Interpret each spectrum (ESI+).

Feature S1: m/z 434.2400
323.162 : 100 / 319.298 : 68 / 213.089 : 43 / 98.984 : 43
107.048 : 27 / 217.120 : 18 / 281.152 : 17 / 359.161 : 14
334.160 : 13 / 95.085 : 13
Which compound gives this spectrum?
Low-mass fragments fit 107.048 C7H7O+, 95.085 C7H11+. It comes off at 629 s.

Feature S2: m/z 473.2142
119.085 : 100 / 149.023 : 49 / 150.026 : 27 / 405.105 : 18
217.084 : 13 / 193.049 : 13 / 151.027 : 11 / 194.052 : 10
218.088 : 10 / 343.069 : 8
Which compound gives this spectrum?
Tentative composition C26H33O8+. Estimated probability 0.59. It comes off at 632 s.
Annotated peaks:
- m/z 119.085 C9H11+
- m/z 149.023 C8H5O3+
- m/z 193.049 C10H9O4+
- m/z 217.084 C13H13O3+

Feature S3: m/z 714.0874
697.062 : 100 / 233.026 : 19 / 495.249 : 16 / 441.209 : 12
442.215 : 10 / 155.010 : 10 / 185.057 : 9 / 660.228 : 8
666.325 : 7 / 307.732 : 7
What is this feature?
C36H28NO9S3+; most likely C36H24O9S3 as [M+NH4]+. No structure assigned. A better scan would help confirm this. Estimated probability 0.72. It comes off at 633 s.
Annotated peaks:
- m/z 233.026 C12H9O3S+
- m/z 697.062 C36H25O9S3+
Chance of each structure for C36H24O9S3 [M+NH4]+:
- O=S1(=O)c2ccc(cc2)Oc2ccc(cc2)S(=O)(=O)c2ccc(cc2)Oc2ccc(cc2)S(=O)(=O)c2ccc(cc2)Oc2ccc1cc2 0.27
- not listed 0.73

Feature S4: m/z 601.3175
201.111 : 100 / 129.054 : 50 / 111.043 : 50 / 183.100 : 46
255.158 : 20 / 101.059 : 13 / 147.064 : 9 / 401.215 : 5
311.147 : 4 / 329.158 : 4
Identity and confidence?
[M+H]+ of C30H48O12; probably (AA-BD)3 cyclic, O=C1CCCCC(=O)OCCCCOC(=O)CCCCC(=O)OCCCCOC(=O)CCCCC(=O)OCCCCO1 or a near isomer. Class: Carboxylic acids and derivatives. Estimated probability 0.77. It comes off at 636 s.
Annotated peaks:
- m/z 101.059 C5H9O2+
- m/z 111.043 C6H7O2+
- m/z 129.054 C6H9O3+
- m/z 147.064 C6H11O4+
- m/z 183.100 C10H15O3+
- m/z 201.111 C10H17O4+
- m/z 255.158 C14H23O4+
- m/z 401.215 C20H33O8+
Chance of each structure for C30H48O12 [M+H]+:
- (AA-BD)3 cyclic, O=C1CCCCC(=O)OCCCCOC(=O)CCCCC(=O)OCCCCOC(=O)CCCCC(=O)OCCCCO1 0.40
- not listed 0.60

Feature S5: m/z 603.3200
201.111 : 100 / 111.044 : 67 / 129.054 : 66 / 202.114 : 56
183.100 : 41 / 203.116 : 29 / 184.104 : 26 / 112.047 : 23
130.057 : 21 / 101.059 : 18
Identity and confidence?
Low-mass fragments fit 129.054 C6H9O3+, 111.044 C6H7O2+, 101.059 C5H9O2+. It comes off at 639 s.

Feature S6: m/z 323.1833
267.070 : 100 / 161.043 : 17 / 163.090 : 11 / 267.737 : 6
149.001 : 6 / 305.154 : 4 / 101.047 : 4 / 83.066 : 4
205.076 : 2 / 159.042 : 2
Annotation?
Tentative composition C18H27O5+. A better scan would help confirm this. Some main peaks are unassigned, so the spectrum may be mixed. It comes off at 641 s.

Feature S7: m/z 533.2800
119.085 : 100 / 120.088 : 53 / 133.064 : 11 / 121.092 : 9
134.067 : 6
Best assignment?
Low-mass fragments fit 119.085 C9H11+. Candidate ion formulas, none certain: C26H42N2NaO8+ 0.20. It comes off at 643 s.

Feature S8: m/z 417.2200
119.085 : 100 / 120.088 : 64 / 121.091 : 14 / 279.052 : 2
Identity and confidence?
Low-mass fragments fit 119.085 C9H11+. Candidate ion formulas, none certain: C19H33N2O8+ 0.19. It comes off at 655 s.

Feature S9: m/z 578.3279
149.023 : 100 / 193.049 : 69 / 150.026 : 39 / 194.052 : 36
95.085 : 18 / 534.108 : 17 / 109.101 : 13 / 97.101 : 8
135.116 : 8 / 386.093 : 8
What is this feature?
Low-mass fragments fit 135.116 C10H15+, 109.101 C8H13+, 97.101 C7H13+, 95.085 C7H11+. It comes off at 659 s.

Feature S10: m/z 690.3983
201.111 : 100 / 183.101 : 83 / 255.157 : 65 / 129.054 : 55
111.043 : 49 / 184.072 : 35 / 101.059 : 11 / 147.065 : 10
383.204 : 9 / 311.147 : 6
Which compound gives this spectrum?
Low-mass fragments fit 129.054 C6H9O3+, 111.043 C6H7O2+, 101.059 C5H9O2+. It comes off at 660 s.

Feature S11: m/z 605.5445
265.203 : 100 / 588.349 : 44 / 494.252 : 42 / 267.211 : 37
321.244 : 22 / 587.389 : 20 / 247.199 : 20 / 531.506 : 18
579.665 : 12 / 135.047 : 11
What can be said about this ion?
The ion is C39H73O4+. A better scan would help confirm this. It comes off at 661 s.

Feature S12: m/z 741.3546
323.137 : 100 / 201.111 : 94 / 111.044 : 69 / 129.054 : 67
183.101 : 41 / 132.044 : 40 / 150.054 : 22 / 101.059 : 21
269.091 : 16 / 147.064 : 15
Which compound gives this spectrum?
Low-mass fragments fit 129.054 C6H9O3+, 111.044 C6H7O2+, 101.059 C5H9O2+. Candidate ion formulas, none certain: C39H53N2O12+ 0.19. It comes off at 670 s.

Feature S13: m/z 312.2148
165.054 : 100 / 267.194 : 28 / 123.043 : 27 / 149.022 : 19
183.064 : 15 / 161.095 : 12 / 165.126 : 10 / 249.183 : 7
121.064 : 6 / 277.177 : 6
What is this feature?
C17H30NO4+; most likely C17H26O4 as [M+NH4]+. No structure assigned. Estimated probability 0.86. It comes off at 679 s.
Annotated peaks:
- m/z 121.064 C8H9O+
- m/z 123.043 C7H7O2+
- m/z 149.022 C8H5O3+
- m/z 161.095 C11H13O+
- m/z 165.054 C9H9O3+
- m/z 165.126 C11H17O+
- m/z 183.064 C9H11O4+
- m/z 249.183 C16H25O2+
- m/z 267.194 C16H27O3+
- m/z 277.177 C17H25O3+

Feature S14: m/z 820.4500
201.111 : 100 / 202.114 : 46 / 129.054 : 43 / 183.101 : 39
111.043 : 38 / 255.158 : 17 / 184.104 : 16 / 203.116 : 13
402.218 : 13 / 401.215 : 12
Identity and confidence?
Low-mass fragments fit 129.054 C6H9O3+, 111.043 C6H7O2+. It comes off at 683 s.

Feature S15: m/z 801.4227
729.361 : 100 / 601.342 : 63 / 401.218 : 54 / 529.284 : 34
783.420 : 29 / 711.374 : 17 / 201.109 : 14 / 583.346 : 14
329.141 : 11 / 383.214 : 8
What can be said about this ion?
Tentative composition C40H65O16+. A better scan would help confirm this. It comes off at 685 s.

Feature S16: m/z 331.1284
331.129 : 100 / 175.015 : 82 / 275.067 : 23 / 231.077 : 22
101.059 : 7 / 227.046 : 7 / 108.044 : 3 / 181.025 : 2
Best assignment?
Tentative composition C15H24O6P+. Estimated probability 0.50. It comes off at 686 s.
Annotated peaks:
- m/z 101.059 C5H9O2+
- m/z 175.015 C6H8O4P+
- m/z 227.046 C10H12O4P+
- m/z 231.077 C10H16O4P+
- m/z 275.067 C11H16O6P+
- m/z 331.129 precursor
Chance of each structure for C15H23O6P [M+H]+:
- CCCCOP(=O)(OCC1(CO)COC1)Oc1ccccc1 (in silico) 0.15
- not listed 0.85

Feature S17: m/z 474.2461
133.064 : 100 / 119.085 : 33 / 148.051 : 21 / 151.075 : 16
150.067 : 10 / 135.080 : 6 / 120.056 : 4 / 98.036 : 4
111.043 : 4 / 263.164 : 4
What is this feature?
Tentative composition C26H36NO7+. A better scan would help confirm this. Estimated probability 0.74. It comes off at 692 s.
Annotated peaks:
- m/z 119.085 C9H11+
- m/z 133.064 C9H9O+
- m/z 135.080 C9H11O+
- m/z 148.051 C9H8O2+•
- m/z 151.075 C9H11O2+

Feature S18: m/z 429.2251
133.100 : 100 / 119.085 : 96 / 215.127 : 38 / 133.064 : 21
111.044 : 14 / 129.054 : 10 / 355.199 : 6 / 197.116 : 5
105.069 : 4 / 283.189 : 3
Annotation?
Candidate ion formulas, none certain: C25H33O6+ 0.86. If C25H33O6+: fragments: 215.127 C11H19O4+, 197.116 C11H17O3+, 133.100 C10H13+, 133.064 C9H9O+, 129.054 C6H9O3+, 119.085 C9H11+, 111.044 C6H7O2+. It comes off at 705 s.

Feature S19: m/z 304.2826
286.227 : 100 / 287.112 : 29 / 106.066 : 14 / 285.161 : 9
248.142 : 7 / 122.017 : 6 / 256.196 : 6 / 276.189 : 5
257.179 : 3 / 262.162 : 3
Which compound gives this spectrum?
Tentative composition C17H38NO3+. A better scan would help confirm this. Some main peaks are unassigned, so the spectrum may be mixed. It comes off at 708 s.

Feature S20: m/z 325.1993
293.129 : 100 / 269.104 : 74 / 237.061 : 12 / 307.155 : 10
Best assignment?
Tentative composition C18H29O5+. A better scan would help confirm this. Some main peaks are unassigned, so the spectrum may be mixed. It comes off at 711 s.

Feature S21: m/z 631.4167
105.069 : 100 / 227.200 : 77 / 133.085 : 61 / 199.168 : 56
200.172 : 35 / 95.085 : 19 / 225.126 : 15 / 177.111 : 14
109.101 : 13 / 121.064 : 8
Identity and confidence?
Candidate ion formulas, none certain: C37H59O8+ 0.62. The first would be C37H58O8 as [M+H]+. If C37H59O8+: fragments: 227.200 C14H27O2+, 225.126 C16H17O+, 199.168 C12H23O2+, 121.064 C8H9O+, 109.101 C8H13+, 105.069 C8H9+, 95.085 C7H11+. It comes off at 712 s.

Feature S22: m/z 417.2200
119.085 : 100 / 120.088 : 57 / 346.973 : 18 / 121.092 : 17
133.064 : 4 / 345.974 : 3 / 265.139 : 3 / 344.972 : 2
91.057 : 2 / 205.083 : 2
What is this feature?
Low-mass fragments fit 119.085 C9H11+. Candidate ion formulas, none certain: C19H33N2O8+ 0.13. It comes off at 717 s.

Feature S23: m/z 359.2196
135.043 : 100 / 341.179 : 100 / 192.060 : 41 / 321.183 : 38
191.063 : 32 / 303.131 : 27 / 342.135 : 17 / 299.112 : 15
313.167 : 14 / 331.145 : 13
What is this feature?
The ion is C22H31O4+. Some main peaks are unassigned, so the spectrum may be mixed. It comes off at 719 s.

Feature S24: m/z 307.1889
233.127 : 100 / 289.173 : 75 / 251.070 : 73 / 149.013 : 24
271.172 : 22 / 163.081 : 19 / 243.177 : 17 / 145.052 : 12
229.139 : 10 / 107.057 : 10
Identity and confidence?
The ion is C18H27O4+. A better scan would help confirm this. Some main peaks are unassigned, so the spectrum may be mixed. It comes off at 724 s.

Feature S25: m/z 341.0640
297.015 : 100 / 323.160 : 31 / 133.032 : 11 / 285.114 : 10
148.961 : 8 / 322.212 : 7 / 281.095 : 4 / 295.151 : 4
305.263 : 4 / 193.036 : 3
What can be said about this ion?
The ion is C18H13O7+. A better scan would help confirm this. Some main peaks are unassigned, so the spectrum may be mixed. It comes off at 727 s.

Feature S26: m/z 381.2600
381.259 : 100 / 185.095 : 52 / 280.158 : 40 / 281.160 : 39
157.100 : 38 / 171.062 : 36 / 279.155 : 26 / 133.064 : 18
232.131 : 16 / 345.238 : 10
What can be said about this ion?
Low-mass fragments fit 157.100 C12H13+. It comes off at 727 s.

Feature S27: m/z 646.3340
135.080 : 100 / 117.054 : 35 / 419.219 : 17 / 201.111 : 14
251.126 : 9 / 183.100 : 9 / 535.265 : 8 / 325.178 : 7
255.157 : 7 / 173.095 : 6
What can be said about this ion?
Low-mass fragments fit 135.080 C9H11O+, 117.054 C5H9O3+. Candidate ion formulas, none certain: C38H48NO8+ 0.38. It comes off at 728 s.

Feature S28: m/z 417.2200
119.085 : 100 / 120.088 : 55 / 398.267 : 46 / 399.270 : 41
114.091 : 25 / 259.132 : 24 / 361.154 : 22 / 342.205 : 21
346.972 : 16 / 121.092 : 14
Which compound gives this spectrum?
Low-mass fragments fit 119.085 C9H11+, 114.091 C6H12NO+. It comes off at 793 s.

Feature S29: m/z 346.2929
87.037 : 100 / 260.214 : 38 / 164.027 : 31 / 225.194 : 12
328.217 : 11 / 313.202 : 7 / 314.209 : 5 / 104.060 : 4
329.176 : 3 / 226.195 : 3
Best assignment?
The ion is C19H40NO4+. A better scan would help confirm this. Some main peaks are unassigned, so the spectrum may be mixed. It comes off at 798 s.

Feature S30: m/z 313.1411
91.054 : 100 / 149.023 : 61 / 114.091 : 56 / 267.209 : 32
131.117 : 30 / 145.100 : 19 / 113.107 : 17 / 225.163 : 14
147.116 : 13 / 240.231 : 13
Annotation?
C19H21O4+; most likely C19H20O4 as [M+H]+. No structure assigned. Class: Benzene and substituted derivatives. Estimated probability 0.79. It comes off at 806 s.
Annotated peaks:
- m/z 91.054 C7H7+
- m/z 145.100 C11H13+
- m/z 147.116 C11H15+
- m/z 149.023 C8H5O3+
- m/z 225.163 C17H21+
Chance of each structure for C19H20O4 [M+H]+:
- Benzyl butyl phthalate, CCCCOC(=O)c1ccccc1C(=O)OCc1ccccc1 0.18
- 2-(1-phenylpentoxycarbonyl)benzoic acid, CCCCC(OC(=O)c1ccccc1C(=O)O)c1ccccc1 0.04
- not listed 0.78

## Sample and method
Organism or sample type: Homo sapiens
Mass spectrometer: LTQ Orbitrap Velos
Preparation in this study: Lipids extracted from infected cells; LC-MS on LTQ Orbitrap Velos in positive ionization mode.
Dose: MOI 5
Strain: 2B4
Time: 48 h post-infection
Method: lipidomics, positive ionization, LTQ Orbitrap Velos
Material: cells
Treatment: mock infection
Project: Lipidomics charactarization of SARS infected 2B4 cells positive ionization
Keywords: proteomics
